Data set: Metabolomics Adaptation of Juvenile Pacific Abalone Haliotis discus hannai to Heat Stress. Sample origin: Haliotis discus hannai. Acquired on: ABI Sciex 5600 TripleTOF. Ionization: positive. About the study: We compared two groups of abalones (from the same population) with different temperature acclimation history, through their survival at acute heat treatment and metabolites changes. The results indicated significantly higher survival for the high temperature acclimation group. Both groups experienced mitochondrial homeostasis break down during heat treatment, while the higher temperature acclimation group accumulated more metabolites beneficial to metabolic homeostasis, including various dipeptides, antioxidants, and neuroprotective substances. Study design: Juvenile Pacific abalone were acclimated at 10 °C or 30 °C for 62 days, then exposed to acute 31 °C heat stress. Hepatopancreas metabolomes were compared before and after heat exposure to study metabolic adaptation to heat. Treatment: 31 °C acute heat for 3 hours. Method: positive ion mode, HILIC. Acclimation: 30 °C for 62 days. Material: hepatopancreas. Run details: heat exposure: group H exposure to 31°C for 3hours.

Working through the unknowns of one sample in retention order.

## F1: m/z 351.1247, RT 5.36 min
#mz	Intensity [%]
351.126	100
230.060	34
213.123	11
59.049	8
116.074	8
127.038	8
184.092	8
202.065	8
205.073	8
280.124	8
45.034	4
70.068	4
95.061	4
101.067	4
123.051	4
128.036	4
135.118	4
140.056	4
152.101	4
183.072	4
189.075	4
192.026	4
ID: Mass differences fit C6H10O5 to 189.075. Low-mass fragments fit 135.118 C10H15+, 59.049 C3H7O+, 45.034 C2H5O+. Formula: undetermined. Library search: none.

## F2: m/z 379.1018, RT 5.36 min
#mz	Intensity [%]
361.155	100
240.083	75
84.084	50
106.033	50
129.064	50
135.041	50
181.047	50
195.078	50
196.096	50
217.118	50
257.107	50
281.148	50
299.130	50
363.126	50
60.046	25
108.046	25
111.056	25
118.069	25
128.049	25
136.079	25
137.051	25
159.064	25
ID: Low-mass fragments fit 111.056 C5H7N2O+, 60.046 C2H6NO+. Formula: undetermined. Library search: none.

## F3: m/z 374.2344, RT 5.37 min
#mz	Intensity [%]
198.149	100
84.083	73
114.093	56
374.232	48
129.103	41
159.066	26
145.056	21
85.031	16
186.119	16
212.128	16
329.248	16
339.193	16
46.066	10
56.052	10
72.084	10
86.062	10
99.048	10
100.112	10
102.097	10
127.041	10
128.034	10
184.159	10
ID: Low-mass fragments fit 114.093 C6H12NO+, 100.112 C6H14N+, 86.062 C4H8NO+, 84.083 C5H10N+, 46.066 C2H8N+. Possible markers: 84.083 (lysine or pipecolate immonium). Formula: undetermined. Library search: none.

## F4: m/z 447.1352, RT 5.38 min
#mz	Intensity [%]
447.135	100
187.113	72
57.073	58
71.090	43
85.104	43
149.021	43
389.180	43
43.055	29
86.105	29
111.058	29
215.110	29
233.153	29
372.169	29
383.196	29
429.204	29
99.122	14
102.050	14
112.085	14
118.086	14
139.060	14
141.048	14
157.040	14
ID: Low-mass fragments fit 118.086 C5H12NO2+, 43.055 C3H7+. Formula: undetermined. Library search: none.

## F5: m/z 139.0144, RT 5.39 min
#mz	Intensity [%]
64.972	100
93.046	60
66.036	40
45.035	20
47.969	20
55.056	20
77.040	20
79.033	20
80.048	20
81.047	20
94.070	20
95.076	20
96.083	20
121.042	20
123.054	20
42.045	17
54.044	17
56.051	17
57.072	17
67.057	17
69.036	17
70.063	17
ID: Composition C3H8O4P+; not identified further. May be an in-source fragment. Some main peaks are unassigned, so the spectrum may be mixed.

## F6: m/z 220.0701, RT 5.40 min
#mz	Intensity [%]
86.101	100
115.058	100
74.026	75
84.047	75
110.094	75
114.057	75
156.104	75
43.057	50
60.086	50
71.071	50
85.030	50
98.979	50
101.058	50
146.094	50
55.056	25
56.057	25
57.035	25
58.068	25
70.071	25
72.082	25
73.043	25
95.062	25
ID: Composition C6H16NNaO4P+; not identified further. Another ion of the same compound would help confirm this. Some main peaks are unassigned, so the spectrum may be mixed.

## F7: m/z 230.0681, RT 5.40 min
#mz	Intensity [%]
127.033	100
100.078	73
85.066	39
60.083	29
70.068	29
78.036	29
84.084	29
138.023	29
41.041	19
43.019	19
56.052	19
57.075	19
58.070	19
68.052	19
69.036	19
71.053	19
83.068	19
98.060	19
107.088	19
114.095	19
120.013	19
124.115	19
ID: Best ion formula, uncertain: C6H16NO6S+. The call may need more than this one scan. Some main peaks are unassigned, so the spectrum may be mixed.

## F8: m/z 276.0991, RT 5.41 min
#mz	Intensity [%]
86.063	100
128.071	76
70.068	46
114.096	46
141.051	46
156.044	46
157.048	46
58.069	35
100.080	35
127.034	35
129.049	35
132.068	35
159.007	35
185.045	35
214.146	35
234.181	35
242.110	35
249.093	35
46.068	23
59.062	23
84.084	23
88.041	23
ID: Mass differences fit HCN to 249.093. Low-mass fragments fit 88.041 C3H6NO2+, 59.062 C2H7N2+. Formula: undetermined. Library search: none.

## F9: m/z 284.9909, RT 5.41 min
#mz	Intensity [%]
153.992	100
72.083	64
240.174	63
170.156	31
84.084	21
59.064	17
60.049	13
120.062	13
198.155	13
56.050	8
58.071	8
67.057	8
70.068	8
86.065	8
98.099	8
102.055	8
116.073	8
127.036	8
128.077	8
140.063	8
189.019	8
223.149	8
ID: Low-mass fragments fit 72.083 C4H10N+, 56.050 C3H6N+. Formula: undetermined. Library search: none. The spectrum may be mixed.

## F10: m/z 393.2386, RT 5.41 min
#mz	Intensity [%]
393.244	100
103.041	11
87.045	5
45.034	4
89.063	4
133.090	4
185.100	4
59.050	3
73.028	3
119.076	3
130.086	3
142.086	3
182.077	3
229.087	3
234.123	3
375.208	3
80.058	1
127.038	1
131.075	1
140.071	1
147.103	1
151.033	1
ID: Low-mass fragments fit 87.045 C4H7O2+, 73.028 C3H5O2+, 59.050 C3H7O+, 45.034 C2H5O+. Formula: undetermined. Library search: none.

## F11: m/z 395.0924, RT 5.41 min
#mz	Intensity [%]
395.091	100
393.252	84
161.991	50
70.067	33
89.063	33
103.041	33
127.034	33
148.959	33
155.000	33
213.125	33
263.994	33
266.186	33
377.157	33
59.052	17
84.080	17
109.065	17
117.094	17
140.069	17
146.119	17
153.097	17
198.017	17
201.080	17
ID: Low-mass fragments fit 84.080 C5H10N+, 70.067 C4H8N+. Possible markers: 84.080 (lysine or pipecolate immonium), 70.067 (proline immonium). Formula: undetermined. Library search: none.

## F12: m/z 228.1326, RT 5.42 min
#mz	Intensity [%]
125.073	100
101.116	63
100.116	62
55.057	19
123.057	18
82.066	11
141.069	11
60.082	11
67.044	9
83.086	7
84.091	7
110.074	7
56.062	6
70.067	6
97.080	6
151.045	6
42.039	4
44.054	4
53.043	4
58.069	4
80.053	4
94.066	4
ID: Low-mass fragments fit 83.086 C6H11+, 70.067 C4H8N+, 60.082 C3H10N+. Formula: undetermined. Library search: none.

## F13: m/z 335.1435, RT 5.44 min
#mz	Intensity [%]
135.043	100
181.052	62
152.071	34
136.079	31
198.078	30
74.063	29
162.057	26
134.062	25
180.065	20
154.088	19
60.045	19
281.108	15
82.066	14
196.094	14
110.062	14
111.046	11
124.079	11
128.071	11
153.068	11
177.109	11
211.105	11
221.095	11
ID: Best ion formula, uncertain: C13H23N2O8+.
Structure candidates for C13H22N2O8 [M+H]+, most likely first: 5,7-Di-N-acetyl-legionaminic acid, CC(=O)NC(C(C)O)C1OC(O)(C(=O)O)CC(O)C1NC(C)=O (0.43); something else (0.57)

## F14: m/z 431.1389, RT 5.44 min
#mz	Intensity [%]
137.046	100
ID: Best ion formula, uncertain: C16H23N4O10+.
Structure candidates for C16H22N4O10 [M+H]+, most likely first: O=c1[nH]cnc2c1ncn2C1OC(CO)C(OC2OC(CO)C(O)C(O)C2O)C1O (0.08); O=c1[nH]cnc2c1ncn2C1OC(CO)C(O)C1OC1OC(CO)C(O)C(O)C1O (0.08); something else (0.84)

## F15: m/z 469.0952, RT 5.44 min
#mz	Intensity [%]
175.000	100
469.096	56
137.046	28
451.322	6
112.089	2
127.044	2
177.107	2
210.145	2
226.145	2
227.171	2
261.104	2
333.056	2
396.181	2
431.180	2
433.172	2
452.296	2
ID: Best ion formula, uncertain: C16H22KN4O10+. Another ion of the same compound would help confirm this.

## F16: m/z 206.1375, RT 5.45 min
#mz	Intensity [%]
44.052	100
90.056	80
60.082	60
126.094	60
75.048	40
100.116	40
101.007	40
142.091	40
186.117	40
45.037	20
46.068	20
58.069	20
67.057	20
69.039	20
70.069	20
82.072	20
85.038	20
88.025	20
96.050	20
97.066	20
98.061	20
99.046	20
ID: Mass differences fit C6H10O4 to 60.082. Best ion formula, uncertain: C9H20NO4+. The call may need more than this one scan. Some main peaks are unassigned, so the spectrum may be mixed.

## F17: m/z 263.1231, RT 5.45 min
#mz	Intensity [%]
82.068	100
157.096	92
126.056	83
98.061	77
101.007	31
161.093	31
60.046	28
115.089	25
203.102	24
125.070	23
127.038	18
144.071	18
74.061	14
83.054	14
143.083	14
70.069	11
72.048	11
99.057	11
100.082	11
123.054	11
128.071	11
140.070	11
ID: Mass differences fit C8H13NO5 to 60.046. Low-mass fragments fit 99.057 C4H7N2O+, 74.061 C3H8NO+, 60.046 C2H6NO+. Formula: undetermined. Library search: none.

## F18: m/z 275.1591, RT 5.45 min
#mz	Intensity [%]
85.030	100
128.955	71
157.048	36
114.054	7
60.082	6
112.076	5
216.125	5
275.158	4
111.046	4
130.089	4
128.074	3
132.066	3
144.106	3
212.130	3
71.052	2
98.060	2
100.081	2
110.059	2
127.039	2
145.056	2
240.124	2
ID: Low-mass fragments fit 60.082 C3H10N+. Formula: undetermined. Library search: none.

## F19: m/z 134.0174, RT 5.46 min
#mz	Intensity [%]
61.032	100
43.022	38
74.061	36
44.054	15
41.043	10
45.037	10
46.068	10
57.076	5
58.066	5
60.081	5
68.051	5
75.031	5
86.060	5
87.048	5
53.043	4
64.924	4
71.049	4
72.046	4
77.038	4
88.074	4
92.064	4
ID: Formula: undetermined. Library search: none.

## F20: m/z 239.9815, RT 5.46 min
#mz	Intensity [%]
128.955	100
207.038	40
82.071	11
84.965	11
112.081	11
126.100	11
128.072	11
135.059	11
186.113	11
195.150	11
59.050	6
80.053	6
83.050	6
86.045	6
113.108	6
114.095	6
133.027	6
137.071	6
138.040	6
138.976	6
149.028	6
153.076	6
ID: Formula: undetermined. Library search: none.

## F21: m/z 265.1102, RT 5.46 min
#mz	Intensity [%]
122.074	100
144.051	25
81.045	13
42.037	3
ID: Best ion formula, uncertain: C12H17N4OS+.

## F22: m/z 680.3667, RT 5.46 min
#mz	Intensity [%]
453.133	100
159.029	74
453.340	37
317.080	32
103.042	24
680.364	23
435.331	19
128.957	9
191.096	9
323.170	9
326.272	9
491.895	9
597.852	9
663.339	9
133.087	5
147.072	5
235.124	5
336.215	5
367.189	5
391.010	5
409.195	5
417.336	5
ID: Ranked ion formulas (unconfirmed): C41H50N3O6+ (score 0.09, explains 71%). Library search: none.
